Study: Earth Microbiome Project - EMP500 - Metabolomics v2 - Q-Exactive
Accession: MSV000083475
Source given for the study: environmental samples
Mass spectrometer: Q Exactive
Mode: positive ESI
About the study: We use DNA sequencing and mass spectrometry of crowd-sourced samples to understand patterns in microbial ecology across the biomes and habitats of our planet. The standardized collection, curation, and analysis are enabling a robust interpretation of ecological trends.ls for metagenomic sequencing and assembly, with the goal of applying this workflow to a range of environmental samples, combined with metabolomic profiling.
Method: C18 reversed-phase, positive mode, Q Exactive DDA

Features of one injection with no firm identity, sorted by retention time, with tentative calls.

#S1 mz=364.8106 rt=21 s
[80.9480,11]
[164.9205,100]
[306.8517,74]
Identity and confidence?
Reads as inorganic or metal-containing ion. (p = 0.80)

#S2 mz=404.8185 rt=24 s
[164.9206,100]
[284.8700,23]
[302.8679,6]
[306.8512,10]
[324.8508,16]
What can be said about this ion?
Reads as inorganic or metal-containing ion. (p = 0.80)

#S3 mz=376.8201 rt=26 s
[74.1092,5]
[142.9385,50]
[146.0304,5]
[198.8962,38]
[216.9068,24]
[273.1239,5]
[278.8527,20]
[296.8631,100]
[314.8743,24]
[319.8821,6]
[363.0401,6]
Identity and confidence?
Reads as inorganic or metal-containing ion. (p = 0.80)

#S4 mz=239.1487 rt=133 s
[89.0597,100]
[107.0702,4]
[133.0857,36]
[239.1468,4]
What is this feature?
[M+H]+ of C10H22O6; best candidate, uncertain: pentaethylene glycol, OCCOCCOCCOCCOCCO. Class: Organooxygen compounds. (p = 0.60).
Candidates for C10H22O6 [M+H]+, with the chance of each: pentaethylene glycol, OCCOCCOCCOCCOCCO, p=60%; none of these, p=40%
Peak formulas, by exact mass: 239.1468: C10H23O6+ precursor; 133.0857: C6H13O3+; 107.0702: C4H11O3+; 89.0597: C4H9O2+

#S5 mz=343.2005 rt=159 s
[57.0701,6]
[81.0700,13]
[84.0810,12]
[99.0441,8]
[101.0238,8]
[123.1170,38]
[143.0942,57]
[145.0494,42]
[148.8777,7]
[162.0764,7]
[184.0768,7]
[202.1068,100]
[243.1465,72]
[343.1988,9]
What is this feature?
Small ions: 123.1170 C9H15+, 101.0238 C4H5O3+, 99.0441 C5H7O2+, 84.0810 C5H10N+, 81.0700 C6H9+, 57.0701 C4H9+. No formula scored well. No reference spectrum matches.

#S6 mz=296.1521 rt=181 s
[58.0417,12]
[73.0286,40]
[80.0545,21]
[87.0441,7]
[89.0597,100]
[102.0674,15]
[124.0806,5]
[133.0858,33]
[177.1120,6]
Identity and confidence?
Tentative composition C12H26NO5S+. This scan alone may not settle the call. (p = 0.83).
Peak formulas, by exact mass: 177.1120: C8H17O4+; 133.0858: C6H13O3+; 89.0597: C4H9O2+; 87.0441: C4H7O2+; 73.0286: C3H5O2+

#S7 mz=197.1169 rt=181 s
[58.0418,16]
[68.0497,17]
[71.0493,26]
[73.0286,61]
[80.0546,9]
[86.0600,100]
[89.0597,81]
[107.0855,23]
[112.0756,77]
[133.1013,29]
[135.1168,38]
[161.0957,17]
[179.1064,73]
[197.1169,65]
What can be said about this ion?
Composition C11H17O3+; not identified further. (p = 0.93).
Peak formulas, by exact mass: 197.1169: C11H17O3+ precursor; 179.1064: C11H15O2+ (H2O lost); 161.0957: C11H13O+ (2 H2O lost); 135.1168: C10H15+ (CH2O3 lost); 133.1013: C10H13+ (CH2O2 + H2O lost); 107.0855: C8H11+ (C3H6O3 lost); 73.0286: C3H5O2+; 71.0493: C4H7O+

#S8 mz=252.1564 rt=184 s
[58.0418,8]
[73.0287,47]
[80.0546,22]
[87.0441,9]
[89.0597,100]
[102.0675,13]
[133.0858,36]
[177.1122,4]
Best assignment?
Small ions: 133.0858 C6H13O3+, 89.0597 C4H9O2+, 87.0441 C4H7O2+, 73.0287 C3H5O2+. No formula scored well. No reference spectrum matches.

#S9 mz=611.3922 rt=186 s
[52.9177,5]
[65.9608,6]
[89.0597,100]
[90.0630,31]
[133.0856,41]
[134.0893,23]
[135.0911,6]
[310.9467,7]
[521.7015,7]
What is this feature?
Small ions: 133.0856 C6H13O3+, 89.0597 C4H9O2+. No formula scored well. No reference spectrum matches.

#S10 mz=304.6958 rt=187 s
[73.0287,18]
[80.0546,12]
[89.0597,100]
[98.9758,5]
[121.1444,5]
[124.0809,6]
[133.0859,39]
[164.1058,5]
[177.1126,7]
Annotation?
Small ions: 89.0597 C4H9O2+, 73.0287 C3H5O2+. No formula scored well. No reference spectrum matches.

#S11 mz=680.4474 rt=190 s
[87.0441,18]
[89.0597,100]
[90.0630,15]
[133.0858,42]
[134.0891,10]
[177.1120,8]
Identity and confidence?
Small ions: 133.0858 C6H13O3+, 89.0597 C4H9O2+, 87.0441 C4H7O2+. Tentative formulas, best first: C36H62N3O9+ (76% of fragment height); C34H67NO10P+ (76% of fragment height). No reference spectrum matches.

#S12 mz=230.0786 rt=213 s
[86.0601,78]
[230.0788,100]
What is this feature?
Likely formula C11H13NO3 ([M+Na]+, ion C11H13NNaO3+). This ion alone may not settle the call. (p = 0.72).
Peak formulas, by exact mass: 230.0788: C11H13NNaO3+ precursor; 86.0601: C4H8NO+

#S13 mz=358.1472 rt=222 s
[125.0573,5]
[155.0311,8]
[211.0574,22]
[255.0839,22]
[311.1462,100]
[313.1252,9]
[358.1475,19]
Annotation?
Tentative formulas, best first: C14H25NNaO8+ (91% of fragment height). The first would be C14H25NO8 as [M+Na]+. Assuming C14H25NNaO8+: fragment formulas: 313.1252 C13H22NaO7+, 255.0839 C10H16NaO6+, 211.0574 C8H12NaO5+, 155.0311 C5H8NaO4+, 125.0573 C5H10NaO2+. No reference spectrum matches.

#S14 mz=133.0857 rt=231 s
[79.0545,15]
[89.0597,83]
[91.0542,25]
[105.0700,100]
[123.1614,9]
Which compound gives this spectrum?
Composition C6H13O3+; not identified further.

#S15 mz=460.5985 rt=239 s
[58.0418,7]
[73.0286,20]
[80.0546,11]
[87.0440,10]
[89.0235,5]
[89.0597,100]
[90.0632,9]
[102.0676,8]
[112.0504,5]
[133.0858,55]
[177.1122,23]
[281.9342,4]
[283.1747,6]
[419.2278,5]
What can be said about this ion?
Small ions: 133.0858 C6H13O3+, 89.0597 C4H9O2+, 89.0235 C3H5O3+, 87.0440 C4H7O2+, 73.0286 C3H5O2+. No formula scored well. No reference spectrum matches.
